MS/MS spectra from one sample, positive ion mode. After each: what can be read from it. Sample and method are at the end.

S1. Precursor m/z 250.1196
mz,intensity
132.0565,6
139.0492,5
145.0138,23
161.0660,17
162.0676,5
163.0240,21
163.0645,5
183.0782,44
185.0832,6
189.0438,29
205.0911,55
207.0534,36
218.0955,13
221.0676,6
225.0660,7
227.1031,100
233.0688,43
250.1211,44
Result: No formula scored well. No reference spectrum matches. Eluted at 2.7 min.

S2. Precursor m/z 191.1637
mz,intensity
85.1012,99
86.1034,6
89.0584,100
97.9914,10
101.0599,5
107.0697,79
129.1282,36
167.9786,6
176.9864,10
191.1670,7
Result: Best ion formula, uncertain: C10H23O3+. The call may need more than this one scan. (p = 0.63). Eluted at 4.1 min.
Peak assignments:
- 85.1012: C6H13+
- 101.0599: C5H9O2+ loss of C5H14O
- 107.0697: C4H11O3+ loss of C6H12
Possible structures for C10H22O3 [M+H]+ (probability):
- 2-[2-(Hexyloxy)ethoxy]ethanol, CCCCCCOCCOCCO: 28%
- something else: 72%

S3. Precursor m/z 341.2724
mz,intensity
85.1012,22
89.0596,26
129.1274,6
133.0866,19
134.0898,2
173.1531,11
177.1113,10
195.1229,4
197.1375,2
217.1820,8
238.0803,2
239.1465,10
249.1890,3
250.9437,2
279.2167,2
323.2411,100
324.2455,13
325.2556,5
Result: Small ions: 129.1274 C8H17O+, 89.0596 C4H9O2+, 85.1012 C6H13+. Possible markers: 89.0596 (polyethylene glycol unit). No formula scored well. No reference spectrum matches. Eluted at 4.3 min.

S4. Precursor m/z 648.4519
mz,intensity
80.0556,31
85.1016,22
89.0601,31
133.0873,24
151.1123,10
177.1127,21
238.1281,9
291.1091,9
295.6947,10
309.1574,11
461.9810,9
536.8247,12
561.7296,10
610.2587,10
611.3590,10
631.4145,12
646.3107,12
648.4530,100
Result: Small ions: 151.1123 C10H15O+, 89.0601 C4H9O2+, 85.1016 C6H13+. Possible markers: 89.0601 (polyethylene glycol unit). No formula scored well. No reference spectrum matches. Eluted at 4.6 min.

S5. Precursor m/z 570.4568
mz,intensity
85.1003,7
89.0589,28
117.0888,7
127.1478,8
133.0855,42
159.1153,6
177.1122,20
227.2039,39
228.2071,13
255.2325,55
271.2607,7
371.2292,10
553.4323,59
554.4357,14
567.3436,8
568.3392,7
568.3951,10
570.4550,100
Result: Best ion formula, uncertain: C29H64NO9+. (p = 0.58). Eluted at 6.7 min.
Peak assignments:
- 85.1003: C6H13+
- 89.0589: C4H9O2+
- 127.1478: C9H19+
- 255.2325: C16H31O2+
- 553.4323: C29H61O9+ loss of NH3
- 570.4550: C29H64NO9+ (precursor)
Possible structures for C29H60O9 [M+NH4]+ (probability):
- CCCCCCCCCCCCCOCCOCCOCCOCCOCCOCCOCCOCCO: 10%
- CC(C)CCCCCCCCCCOCCOCCOCCOCCOCCOCCOCCOCCO: 5%
- something else: 85%

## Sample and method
Species: Homo sapiens
MS platform: maXis
Study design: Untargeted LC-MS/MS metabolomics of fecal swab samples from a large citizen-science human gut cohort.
Material: feces
Clinical group: unhealthy (not otherwise specified)
Extract: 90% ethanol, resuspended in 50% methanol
Title: AmericanGut3K dataset
